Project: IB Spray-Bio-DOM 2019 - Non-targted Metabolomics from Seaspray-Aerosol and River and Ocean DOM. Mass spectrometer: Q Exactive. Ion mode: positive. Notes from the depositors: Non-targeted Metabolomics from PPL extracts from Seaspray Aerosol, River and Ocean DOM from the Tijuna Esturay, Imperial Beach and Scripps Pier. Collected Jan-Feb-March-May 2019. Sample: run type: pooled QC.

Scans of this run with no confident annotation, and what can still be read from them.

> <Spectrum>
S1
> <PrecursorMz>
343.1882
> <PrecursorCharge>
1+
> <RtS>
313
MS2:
• 343.1849; 195 C14H32O7P+ (precursor)
• 325.2570; 157
• 297.1011; 104
• 243.0993; 999 C8H20O6P+ (loss of C6H12O)
• 240.2328; 123
• 199.0728; 294 C6H16O5P+ (loss of C8H16O2)
• 143.0105; 735 C2H8O5P+
• 124.9999; 333 C2H6O4P+
• 101.0961; 563 C6H13O+
• 98.9842; 819 H4O4P+
• 95.0159; 253
• 89.0599; 115 C4H9O2+
• 83.0857; 560 C6H11+
• 81.0701; 93 C6H9+
END
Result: Tentatively bis(2-butoxyethyl) 2-hydroxyethyl phosphate, CCCCOCCOP(=O)(OCCO)OCCOCCCC (C14H31O7P, [M+H]+). Likely class: Organic phosphoric acids and derivatives.
Possible structures for C14H31O7P [M+H]+ (probability): bis(2-butoxyethyl) 2-hydroxyethyl phosphate, CCCCOCCOP(=O)(OCCO)OCCOCCCC 0.62; CCCCOCCOCCOP(=O)(O)OCCOCCCC (in silico) 0.05; not listed 0.33

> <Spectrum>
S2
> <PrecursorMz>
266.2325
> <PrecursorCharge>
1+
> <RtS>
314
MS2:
• 249.2063; 614 C13H29O4+ (loss of NH3)
• 231.1959; 28
• 173.1537; 999 C10H21O2+ (*C(C)COC(C)COCCCC)
• 117.0911; 469 C6H13O2+ (*CC(C)OCC(C)O)
• 115.1118; 999 C7H15O+ (*C(C)COCCCC)
• 101.0962; 46 C6H13O+ (loss of C7H19NO3)
• 97.1013; 46 C7H13+ (loss of C6H19NO4)
END
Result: Likely Tri(propylene glycol) butyl ether, CCCCOCC(C)OCC(C)OCC(C)O (C13H28O4, [M+NH4]+). Likely class: Organooxygen compounds.
Possible structures for C13H28O4 [M+NH4]+ (probability): Tri(propylene glycol) butyl ether, CCCCOCC(C)OCC(C)OCC(C)O 0.71; 3-[3-(3-butoxypropoxy)propoxy]propan-1-ol, CCCCOCCCOCCCOCCCO 0.08; not listed 0.21

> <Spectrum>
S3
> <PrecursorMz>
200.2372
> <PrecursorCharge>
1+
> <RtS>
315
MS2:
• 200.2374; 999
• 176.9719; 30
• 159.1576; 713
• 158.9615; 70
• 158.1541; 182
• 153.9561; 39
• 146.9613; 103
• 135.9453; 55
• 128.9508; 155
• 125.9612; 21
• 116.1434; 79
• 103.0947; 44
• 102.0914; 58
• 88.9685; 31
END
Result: Ion formula probably C13H30N+. The call may need more than this one scan. Some main peaks are unassigned, so the spectrum may be mixed.

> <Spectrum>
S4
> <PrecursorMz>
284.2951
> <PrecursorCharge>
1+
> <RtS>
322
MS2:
• 284.2948; 999 C18H38NO+ (precursor)
• 267.1595; 17
• 211.0961; 17
• 193.0854; 18
• 190.9195; 9
• 186.2215; 77 C12H28N+ (loss of C6H10O)
• 99.0805; 275 C6H11O+ (loss of C12H27N)
END
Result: Likely formula C18H37NO ([M+H]+, ion C18H38NO+).
Possible structures for C18H37NO [M+H]+ (probability): CCCCCCCCCCCCNCCCCC(C)=O (in silico) 0.15; not listed 0.85

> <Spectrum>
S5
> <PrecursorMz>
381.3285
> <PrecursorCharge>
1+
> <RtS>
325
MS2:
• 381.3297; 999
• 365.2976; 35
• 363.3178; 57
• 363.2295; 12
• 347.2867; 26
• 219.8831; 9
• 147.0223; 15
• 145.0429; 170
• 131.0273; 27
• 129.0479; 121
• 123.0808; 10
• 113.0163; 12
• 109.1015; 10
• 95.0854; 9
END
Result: Mass differences fit H2O to 363.3178. Fragments with one fitting formula: 123.0808 C8H11O+, 109.1015 C8H13+, 95.0854 C7H11+. No confident formula. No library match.

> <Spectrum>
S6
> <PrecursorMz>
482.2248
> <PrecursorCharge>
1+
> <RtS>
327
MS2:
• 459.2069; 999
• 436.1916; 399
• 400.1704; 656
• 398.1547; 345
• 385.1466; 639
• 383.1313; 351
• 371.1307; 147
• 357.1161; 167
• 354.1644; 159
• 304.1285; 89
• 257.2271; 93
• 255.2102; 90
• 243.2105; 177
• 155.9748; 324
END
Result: No confident formula. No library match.

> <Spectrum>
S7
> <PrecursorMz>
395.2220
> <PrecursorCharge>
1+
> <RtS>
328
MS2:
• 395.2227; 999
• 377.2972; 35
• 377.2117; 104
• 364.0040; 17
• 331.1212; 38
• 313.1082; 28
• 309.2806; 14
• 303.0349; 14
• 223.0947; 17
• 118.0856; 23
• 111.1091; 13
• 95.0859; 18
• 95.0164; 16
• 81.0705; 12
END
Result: Ion formula probably C25H31O4+.

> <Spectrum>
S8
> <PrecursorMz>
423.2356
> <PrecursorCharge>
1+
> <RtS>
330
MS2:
• 423.2354; 999 C21H36NaO7+ (precursor)
• 251.1253; 172 C12H20NaO4+ (loss of C9H16O3)
• 229.1434; 47 C12H21O4+ (loss of C9H15NaO3)
• 218.9168; 9
• 195.0992; 157 C9H16NaO3+
• 173.1172; 29 C9H17O3+
• 159.9401; 8
• 133.0863; 9 C6H13O3+
• 126.1501; 8
• 123.0420; 9 C5H8NaO2+
• 119.0857; 9 C9H11+
• 109.1012; 38 C8H13+
END
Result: Ion formula probably C21H36NaO7+.

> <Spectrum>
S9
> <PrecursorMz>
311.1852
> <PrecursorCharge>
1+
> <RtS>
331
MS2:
• 311.1853; 85 C17H27O5+ (precursor)
• 293.2101; 25
• 293.1747; 89 C17H25O4+ (loss of H2O)
• 275.1994; 24
• 255.1227; 169 C13H19O5+ (loss of C4H8)
• 237.1123; 802 C13H17O4+ (loss of C4H10O)
• 209.1174; 999 C12H17O3+ (loss of C5H10O2)
• 191.1066; 42 C12H15O2+ (loss of C5H12O3)
• 181.1223; 37
• 181.0496; 46 C9H9O4+ (loss of C8H18O)
• 153.0547; 81 C8H9O3+ (loss of C9H18O2)
• 125.0598; 23
• 111.0441; 34
• 95.0855; 22
END
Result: Likely formula C17H26O5 ([M+H]+, ion C17H27O5+).

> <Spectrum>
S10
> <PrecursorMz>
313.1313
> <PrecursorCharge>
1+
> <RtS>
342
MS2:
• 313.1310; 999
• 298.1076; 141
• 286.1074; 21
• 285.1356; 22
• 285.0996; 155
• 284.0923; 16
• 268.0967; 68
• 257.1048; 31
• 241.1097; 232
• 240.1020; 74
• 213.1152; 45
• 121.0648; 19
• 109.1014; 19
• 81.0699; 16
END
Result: Mass differences fit C2H4 to 285.0996. Fragments with one fitting formula: 121.0648 C8H9O+, 109.1014 C8H13+, 81.0699 C6H9+. No confident formula. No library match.

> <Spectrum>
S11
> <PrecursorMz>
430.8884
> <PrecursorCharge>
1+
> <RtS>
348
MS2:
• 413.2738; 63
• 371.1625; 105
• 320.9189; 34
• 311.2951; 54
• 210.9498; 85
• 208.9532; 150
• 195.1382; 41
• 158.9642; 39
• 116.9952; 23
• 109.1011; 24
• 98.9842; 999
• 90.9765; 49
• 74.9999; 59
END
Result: Likely inorganic or metal-containing ion.

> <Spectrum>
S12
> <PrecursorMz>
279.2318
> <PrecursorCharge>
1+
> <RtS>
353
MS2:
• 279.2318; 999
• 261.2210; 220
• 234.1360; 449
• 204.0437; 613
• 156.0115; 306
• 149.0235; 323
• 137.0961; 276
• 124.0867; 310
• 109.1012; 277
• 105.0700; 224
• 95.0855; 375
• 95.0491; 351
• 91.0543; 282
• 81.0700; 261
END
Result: Mass differences fit H2O to 261.2210. Fragments with one fitting formula: 137.0961 C9H13O+, 109.1012 C8H13+, 105.0700 C8H9+, 95.0855 C7H11+, 95.0491 C6H7O+, 91.0543 C7H7+, 81.0700 C6H9+. Possible markers: 91.0543 (benzyl or tropylium). No confident formula. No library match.

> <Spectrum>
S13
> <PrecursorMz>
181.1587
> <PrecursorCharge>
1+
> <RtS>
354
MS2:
• 181.1587; 999 C12H21O+ (precursor)
• 163.1483; 57 C12H19+ (loss of H2O)
• 139.9879; 152
• 139.1118; 96 C9H15O+ (loss of C3H6)
• 125.0961; 74 C8H13O+ (loss of C4H8)
• 123.0805; 126 C8H11O+ (loss of C4H10)
• 121.1013; 78 C9H13+ (loss of C3H8O)
• 116.9720; 290
• 111.9683; 70
• 111.0805; 81 C7H11O+ (loss of C5H10)
• 107.0856; 81 C8H11+ (loss of C4H10O)
• 98.9841; 56
• 97.0649; 65 C6H9O+ (loss of C6H12)
• 93.0700; 44 C7H9+ (loss of C5H12O)
END
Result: Ion formula probably C12H21O+. The call may need more than this one scan.

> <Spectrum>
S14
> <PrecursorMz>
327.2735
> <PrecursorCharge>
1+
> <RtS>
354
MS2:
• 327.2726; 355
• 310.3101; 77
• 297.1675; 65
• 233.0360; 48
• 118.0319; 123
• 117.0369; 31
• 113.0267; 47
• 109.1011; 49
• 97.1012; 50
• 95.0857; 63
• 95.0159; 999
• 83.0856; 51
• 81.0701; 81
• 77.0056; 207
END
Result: Fragments with one fitting formula: 95.0857 C7H11+, 83.0856 C6H11+, 81.0701 C6H9+. No confident formula. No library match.

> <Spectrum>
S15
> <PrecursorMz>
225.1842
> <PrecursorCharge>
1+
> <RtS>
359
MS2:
• 225.1851; 999 C14H25O2+ (precursor)
• 207.1747; 59 C14H23O+ (loss of H2O)
• 160.9713; 69
• 159.9695; 82
• 127.0755; 173 C7H11O2+ (loss of C7H14)
• 125.0960; 71 C8H13O+ (loss of C6H12O)
• 113.9638; 123
• 113.0598; 74 C6H9O2+ (loss of C8H16)
• 109.1012; 87 C8H13+ (loss of C6H12O2)
• 101.0962; 60 C6H13O+ (loss of C8H12O)
• 99.0441; 521 C5H7O2+ (loss of C9H18)
• 95.0855; 93 C7H11+ (loss of C7H14O2)
• 85.0286; 135 C4H5O2+ (loss of C10H20)
• 81.0701; 82 C6H9+ (loss of C8H16O2)
END
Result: Likely formula C14H24O2 ([M+H]+, ion C14H25O2+).

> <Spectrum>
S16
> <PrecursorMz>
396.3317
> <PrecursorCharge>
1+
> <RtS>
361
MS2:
• 379.3064; 203 C20H43O6+ (loss of NH3)
• 355.1886; 789
• 355.1498; 90
• 331.7993; 58
• 239.1494; 549 C10H23O6+ (loss of C10H23N)
• 217.0701; 53
• 195.1235; 76 C8H19O5+
• 187.0603; 83
• 177.1122; 137 C8H17O4+
• 133.0862; 537 C6H13O3+
• 113.0601; 74 C6H9O2+
• 103.0391; 60 C4H7O3+
• 89.0598; 999 C4H9O2+
• 85.1014; 234 C6H13+
END
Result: Tentatively 2-[2-[2-[2-(2-decoxyethoxy)ethoxy]ethoxy]ethoxy]ethanol, CCCCCCCCCCOCCOCCOCCOCCOCCO or a related isomer (C20H42O6, [M+NH4]+). Likely class: Organooxygen compounds.
Possible structures for C20H42O6 [M+NH4]+ (probability): 2-[2-[2-[2-(2-decoxyethoxy)ethoxy]ethoxy]ethoxy]ethanol, CCCCCCCCCCOCCOCCOCCOCCOCCO 0.54; CCCCC(C)CCCCOCCOCCOCCOCCOCCO 0.06; CCCCCC(CCC)COCCOCCOCCOCCOCCO 0.04; not listed 0.36

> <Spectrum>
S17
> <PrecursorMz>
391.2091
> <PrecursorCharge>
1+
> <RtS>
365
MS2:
• 391.2094; 999 C20H32NaO6+ (precursor)
• 167.0338; 32 C8H7O4+
• 149.0235; 290 C8H5O3+
• 103.0391; 9
END
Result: Ion formula probably C20H32NaO6+.

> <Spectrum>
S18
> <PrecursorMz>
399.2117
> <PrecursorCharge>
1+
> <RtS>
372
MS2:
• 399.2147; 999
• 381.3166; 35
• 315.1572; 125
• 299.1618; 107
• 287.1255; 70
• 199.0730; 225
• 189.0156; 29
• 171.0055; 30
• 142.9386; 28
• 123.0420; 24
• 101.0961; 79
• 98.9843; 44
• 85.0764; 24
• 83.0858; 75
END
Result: Fragments with one fitting formula: 101.0961 C6H13O+, 85.0764 C4H9N2+, 83.0858 C6H11+. No confident formula. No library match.

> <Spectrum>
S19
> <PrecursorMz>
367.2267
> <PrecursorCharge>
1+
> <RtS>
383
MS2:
• 367.2273; 999 C24H31O3+ (precursor)
• 352.2036; 130 C23H28O3+•
• 337.1800; 104 C22H25O3+ (loss of C2H6)
• 311.1646; 50 C20H23O3+ (loss of C4H8)
• 255.1019; 16 C16H15O3+ (loss of C8H16)
END
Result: Ion formula probably C24H31O3+. A better scan would help confirm this.

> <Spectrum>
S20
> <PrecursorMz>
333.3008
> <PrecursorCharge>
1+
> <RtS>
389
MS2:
• 240.1014; 29
• 151.0967; 323 C6H15O4+ (loss of C13H26)
• 133.9745; 25
• 133.0865; 192
• 130.0862; 30
• 107.0705; 41 C4H11O3+
• 97.1013; 29
• 89.0599; 999
• 85.1013; 260 C6H13+
END
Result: Tentatively 2-[2-(2-tridecoxyethoxy)ethoxy]ethanol, CCCCCCCCCCCCCOCCOCCOCCO or a related isomer (C19H40O4, [M+H]+). Likely class: Organooxygen compounds.
Possible structures for C19H40O4 [M+H]+ (probability): 2-[2-(2-tridecoxyethoxy)ethoxy]ethanol, CCCCCCCCCCCCCOCCOCCOCCO 0.62; 2-[2-[2-(11-methyldodecoxy)ethoxy]ethoxy]ethanol, CC(C)CCCCCCCCCCOCCOCCOCCO 0.04; not listed 0.34

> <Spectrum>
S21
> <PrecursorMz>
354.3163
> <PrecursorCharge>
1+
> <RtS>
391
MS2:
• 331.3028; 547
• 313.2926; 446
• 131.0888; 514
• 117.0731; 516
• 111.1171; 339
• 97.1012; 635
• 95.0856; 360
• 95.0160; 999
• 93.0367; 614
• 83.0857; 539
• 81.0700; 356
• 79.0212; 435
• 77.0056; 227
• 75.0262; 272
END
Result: Fragments with one fitting formula: 111.1171 C8H15+, 97.1012 C7H13+, 95.0856 C7H11+, 83.0857 C6H11+, 81.0700 C6H9+. No confident formula. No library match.

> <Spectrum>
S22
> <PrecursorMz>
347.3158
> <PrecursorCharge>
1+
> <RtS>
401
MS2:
• 305.2054; 37
• 298.6724; 39
• 154.1606; 33
• 151.0965; 345 C6H15O4+ (loss of C14H28)
• 133.0857; 155
• 89.0599; 999
• 85.1013; 197 C6H13+
END
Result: Likely 2-[2-(2-tetradecoxyethoxy)ethoxy]ethanol, CCCCCCCCCCCCCCOCCOCCOCCO or a close isomer (C20H42O4, [M+H]+). Likely class: Organooxygen compounds.
Possible structures for C20H42O4 [M+H]+ (probability): 2-[2-(2-tetradecoxyethoxy)ethoxy]ethanol, CCCCCCCCCCCCCCOCCOCCOCCO 0.72; not listed 0.28

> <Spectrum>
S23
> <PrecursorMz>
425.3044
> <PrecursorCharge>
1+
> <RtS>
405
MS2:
• 425.3022; 442 C28H41O3+ (precursor)
• 381.3146; 100 C27H41O+ (loss of CO2)
• 341.2489; 144
• 323.2356; 290
• 321.2224; 163 C23H29O+ (loss of C5H12O2)
• 285.1864; 66
• 267.1743; 380 C19H23O+ (loss of C9H18O2)
• 211.1121; 999 C15H15O+
• 123.0413; 82
• 112.0870; 185
• 110.1344; 50
• 109.1013; 57 C8H13+
• 99.9152; 50
END
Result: Ion formula probably C28H41O3+.

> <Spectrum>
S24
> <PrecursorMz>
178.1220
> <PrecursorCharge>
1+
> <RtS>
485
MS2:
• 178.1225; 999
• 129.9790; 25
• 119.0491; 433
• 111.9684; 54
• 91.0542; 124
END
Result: Mass differences fit C3H9N to 119.0491. Fragments with one fitting formula: 91.0542 C7H7+. Possible markers: 91.0542 (benzyl or tropylium). No confident formula. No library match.
